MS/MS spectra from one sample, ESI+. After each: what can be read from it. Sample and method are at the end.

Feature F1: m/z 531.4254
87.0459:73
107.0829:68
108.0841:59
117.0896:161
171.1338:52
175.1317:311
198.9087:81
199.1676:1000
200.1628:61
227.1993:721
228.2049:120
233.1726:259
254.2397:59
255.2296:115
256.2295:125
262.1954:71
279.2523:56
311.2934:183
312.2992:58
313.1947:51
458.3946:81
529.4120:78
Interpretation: Best ion formula, uncertain: C30H59O7+. Observed at 525 s.
Annotated peaks: 311.2934: C20H39O2+; 227.1993: C14H27O2+; 199.1676: C12H23O2+; 175.1317: C9H19O3+

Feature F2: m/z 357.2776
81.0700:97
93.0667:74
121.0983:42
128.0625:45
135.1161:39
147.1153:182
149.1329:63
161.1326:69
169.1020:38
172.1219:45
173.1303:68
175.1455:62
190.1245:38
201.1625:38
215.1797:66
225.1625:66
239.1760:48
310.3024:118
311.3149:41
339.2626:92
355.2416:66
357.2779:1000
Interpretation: Best ion formula, uncertain: C24H37O2+. Observed at 534 s.

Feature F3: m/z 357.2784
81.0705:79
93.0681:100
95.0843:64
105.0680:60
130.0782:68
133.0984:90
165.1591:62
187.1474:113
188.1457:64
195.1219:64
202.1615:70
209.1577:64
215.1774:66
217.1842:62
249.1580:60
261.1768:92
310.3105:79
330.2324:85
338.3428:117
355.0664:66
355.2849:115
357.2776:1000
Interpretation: Best ion formula, uncertain: C24H37O2+. Observed at 533 s.

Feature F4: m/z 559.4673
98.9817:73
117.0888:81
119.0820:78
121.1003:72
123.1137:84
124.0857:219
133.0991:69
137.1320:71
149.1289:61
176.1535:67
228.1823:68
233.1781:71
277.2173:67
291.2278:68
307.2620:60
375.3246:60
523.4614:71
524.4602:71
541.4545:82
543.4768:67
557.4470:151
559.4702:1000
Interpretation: Losses from the precursor: H2O to 541.4545. Fragments with one fitting formula: 137.1320 C10H17+, 121.1003 C9H13+. Observed at 537 s.

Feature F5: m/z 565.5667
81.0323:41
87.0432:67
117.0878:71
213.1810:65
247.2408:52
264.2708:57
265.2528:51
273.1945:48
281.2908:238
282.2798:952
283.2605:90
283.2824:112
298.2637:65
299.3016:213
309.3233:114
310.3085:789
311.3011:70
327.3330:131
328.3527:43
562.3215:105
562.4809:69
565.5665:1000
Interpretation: Best ion formula, uncertain: C36H73N2O2+. This scan alone may not settle the call. Observed at 529 s.
Structure candidates for C36H72N2O2 [M+H]+, most likely first: N-[2-(hexadecanoylamino)ethyl]octadecanamide, CCCCCCCCCCCCCCCCCC(=O)NCCNC(=O)CCCCCCCCCCCCCCC: 0.21; N-[4-(hexadecanoylamino)butyl]hexadecanamide, CCCCCCCCCCCCCCCC(=O)NCCCCNC(=O)CCCCCCCCCCCCCCC: 0.08; something else: 0.71
Annotated peaks: 565.5665: C36H73N2O2+ (precursor); 310.3085: C20H40NO+; 282.2798: C18H36NO+; 265.2528: C18H33O+; 247.2408: C18H31+; 87.0432: C4H7O2+; 81.0323: C5H5O+

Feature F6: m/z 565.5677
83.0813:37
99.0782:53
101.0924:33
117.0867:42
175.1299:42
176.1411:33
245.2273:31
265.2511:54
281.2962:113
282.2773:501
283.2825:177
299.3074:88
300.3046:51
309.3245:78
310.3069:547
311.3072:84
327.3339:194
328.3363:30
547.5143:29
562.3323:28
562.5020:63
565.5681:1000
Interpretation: Best ion formula, uncertain: C36H73N2O2+. This scan alone may not settle the call. Observed at 530 s.

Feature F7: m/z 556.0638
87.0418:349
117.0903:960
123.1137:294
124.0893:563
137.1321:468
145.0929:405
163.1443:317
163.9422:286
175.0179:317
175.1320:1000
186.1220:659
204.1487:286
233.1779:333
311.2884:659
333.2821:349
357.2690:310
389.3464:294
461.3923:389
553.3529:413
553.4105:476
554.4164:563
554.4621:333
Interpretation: Fragments with one fitting formula: 137.1321 C10H17+. Observed at 531 s.

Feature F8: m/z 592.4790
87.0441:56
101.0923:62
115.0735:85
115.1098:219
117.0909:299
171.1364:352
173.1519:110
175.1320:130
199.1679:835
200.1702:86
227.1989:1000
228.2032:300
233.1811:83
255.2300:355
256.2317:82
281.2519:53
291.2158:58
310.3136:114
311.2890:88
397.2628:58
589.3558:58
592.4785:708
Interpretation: Best ion formula, uncertain: C32H66NO8+. Another ion of the same compound would help confirm this. Observed at 523 s.
Annotated peaks: 592.4785: C32H66NO8+ (precursor); 291.2158: C15H31O5+; 255.2300: C16H31O2+; 227.1989: C14H27O2+; 199.1679: C12H23O2+; 175.1320: C9H19O3+; 117.0909: C6H13O2+; 87.0441: C4H7O2+

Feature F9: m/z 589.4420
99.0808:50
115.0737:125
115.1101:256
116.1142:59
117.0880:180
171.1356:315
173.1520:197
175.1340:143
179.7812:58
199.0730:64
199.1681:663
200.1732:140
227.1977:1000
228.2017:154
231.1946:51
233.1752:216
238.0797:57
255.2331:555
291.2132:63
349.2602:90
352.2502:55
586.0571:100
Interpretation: Best ion formula, uncertain: C36H61O6+. This scan alone may not settle the call. Much of the strong signal is not assigned to this ion. Observed at 523 s.

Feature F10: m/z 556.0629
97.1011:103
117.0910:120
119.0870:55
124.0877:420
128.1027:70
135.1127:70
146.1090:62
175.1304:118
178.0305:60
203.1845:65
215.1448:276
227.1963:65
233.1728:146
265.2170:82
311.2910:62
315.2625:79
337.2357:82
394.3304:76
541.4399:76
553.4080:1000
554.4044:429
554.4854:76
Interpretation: Fragments with one fitting formula: 117.0910 C6H13O2+, 97.1011 C7H13+. Observed at 530 s.

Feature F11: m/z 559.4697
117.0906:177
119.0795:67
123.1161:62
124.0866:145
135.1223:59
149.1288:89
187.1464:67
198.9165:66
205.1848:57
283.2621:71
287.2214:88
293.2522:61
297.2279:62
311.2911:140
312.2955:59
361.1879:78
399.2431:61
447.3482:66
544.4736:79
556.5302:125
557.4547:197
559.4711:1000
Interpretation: Best ion formula, uncertain: C36H63O4+. This scan alone may not settle the call. Observed at 530 s.

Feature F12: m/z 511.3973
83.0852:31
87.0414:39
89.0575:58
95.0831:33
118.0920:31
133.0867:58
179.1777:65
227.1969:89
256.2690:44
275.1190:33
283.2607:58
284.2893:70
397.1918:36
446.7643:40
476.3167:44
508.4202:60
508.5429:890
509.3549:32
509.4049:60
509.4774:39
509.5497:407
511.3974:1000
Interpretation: Best ion formula, uncertain: C28H56NaO6+. This scan alone may not settle the call. Much of the strong signal is not assigned to this ion. Observed at 522 s.

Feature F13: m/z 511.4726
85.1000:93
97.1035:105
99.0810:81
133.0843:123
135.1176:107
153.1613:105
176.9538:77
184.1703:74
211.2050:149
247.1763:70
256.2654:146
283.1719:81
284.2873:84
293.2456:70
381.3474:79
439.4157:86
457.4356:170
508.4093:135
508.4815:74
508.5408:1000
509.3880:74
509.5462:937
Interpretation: Best ion formula, uncertain: C32H63O4+. Much of the strong signal is not assigned to this ion. Observed at 527 s.

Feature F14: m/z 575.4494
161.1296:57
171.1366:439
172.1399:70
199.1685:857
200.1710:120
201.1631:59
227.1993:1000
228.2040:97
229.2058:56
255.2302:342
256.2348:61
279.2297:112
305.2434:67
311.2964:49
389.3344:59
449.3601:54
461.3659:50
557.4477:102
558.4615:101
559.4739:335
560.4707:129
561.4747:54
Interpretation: The ion is C32H63O8+. This scan alone may not settle the call. Observed at 523 s.
Structure candidates for C32H62O8 [M+H]+, most likely first: CCCCCCCCCCCC(=O)OCCOCCOCCOCCOCCOC(=O)CCCCCCCCC: 0.10; something else: 0.90
Annotated peaks: 279.2297: C18H31O2+; 255.2302: C16H31O2+; 227.1993: C14H27O2+; 201.1631: C15H21+; 199.1685: C12H23O2+; 171.1366: C10H19O2+

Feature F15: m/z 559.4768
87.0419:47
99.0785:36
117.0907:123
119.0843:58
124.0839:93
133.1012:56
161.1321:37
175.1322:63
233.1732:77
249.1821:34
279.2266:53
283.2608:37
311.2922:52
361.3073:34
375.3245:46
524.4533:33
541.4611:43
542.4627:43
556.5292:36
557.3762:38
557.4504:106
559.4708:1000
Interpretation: Fragments with one fitting formula: 161.1321 C12H17+, 133.1012 C10H13+. Observed at 536 s.

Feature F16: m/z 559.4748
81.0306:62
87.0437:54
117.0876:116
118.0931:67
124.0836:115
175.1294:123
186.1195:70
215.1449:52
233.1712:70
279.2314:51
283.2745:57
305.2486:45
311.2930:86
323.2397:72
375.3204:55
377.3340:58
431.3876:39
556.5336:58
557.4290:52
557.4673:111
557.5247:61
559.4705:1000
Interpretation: Best ion formula, uncertain: C36H63O4+. This scan alone may not settle the call. Observed at 535 s.

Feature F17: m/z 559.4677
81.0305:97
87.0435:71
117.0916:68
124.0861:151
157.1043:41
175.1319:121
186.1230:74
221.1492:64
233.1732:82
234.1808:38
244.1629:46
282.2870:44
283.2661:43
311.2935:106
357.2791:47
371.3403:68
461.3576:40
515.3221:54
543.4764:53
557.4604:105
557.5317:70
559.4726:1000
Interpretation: Best ion formula, uncertain: C36H63O4+. This scan alone may not settle the call. Observed at 532 s.

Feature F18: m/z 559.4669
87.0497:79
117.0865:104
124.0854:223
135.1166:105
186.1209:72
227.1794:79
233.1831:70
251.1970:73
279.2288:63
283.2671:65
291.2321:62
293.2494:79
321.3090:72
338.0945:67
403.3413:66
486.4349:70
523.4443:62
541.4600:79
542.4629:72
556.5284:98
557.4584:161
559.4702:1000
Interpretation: Losses from the precursor: 2 H2O to 523.4443. Fragments with one fitting formula: 135.1166 C10H15+. Observed at 531 s.

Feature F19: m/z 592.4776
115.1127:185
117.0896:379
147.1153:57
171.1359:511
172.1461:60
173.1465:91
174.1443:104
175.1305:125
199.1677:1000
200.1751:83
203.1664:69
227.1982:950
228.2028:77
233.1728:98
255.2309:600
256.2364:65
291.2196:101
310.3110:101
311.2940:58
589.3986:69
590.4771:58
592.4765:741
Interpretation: Best ion formula, uncertain: C32H66NO8+. Another ion of the same compound would help confirm this. Observed at 524 s.

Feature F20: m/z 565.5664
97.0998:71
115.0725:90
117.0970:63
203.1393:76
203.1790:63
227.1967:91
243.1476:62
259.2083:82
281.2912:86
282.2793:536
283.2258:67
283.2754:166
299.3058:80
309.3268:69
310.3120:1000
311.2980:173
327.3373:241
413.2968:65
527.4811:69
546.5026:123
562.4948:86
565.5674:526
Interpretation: Likely formula C36H72N2O2 ([M+H]+, ion C36H73N2O2+). Observed at 528 s.

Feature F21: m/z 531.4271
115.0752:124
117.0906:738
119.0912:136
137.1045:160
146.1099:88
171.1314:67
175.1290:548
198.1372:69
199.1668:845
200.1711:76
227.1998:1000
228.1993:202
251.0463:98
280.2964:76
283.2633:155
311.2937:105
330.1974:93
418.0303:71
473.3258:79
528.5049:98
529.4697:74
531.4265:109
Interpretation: Best ion formula, uncertain: C30H59O7+. Observed at 525 s.
Structure candidates for C30H58O7 [M+H]+, most likely first: CCCCCCCCC(=O)OCC(C)OCC(C)OCC(C)OCC(C)OC(=O)CCCCCCCC: 0.14; CC(C)CCCCCC(=O)OCC(C)OCC(C)OCC(C)OCC(C)OC(=O)CCCCCC(C)C: 0.06; something else: 0.80
Annotated peaks: 531.4265: C30H59O7+ (precursor); 311.2937: C20H39O2+; 283.2633: C18H35O2+; 227.1998: C14H27O2+; 117.0906: C6H13O2+; 115.0752: C6H11O2+

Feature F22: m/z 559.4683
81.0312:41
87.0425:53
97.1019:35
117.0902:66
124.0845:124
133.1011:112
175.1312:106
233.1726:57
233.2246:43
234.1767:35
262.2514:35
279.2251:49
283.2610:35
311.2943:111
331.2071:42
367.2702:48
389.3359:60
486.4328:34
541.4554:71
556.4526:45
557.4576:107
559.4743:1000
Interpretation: Best ion formula, uncertain: C36H63O4+. This scan alone may not settle the call. Observed at 531 s.

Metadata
Organism: Homo sapiens
Acquired on: maXis
Study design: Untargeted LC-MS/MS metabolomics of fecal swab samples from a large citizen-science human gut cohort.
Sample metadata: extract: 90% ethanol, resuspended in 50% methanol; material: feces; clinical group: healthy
Data set: AmericanGut3K dataset
Tags: Fecal
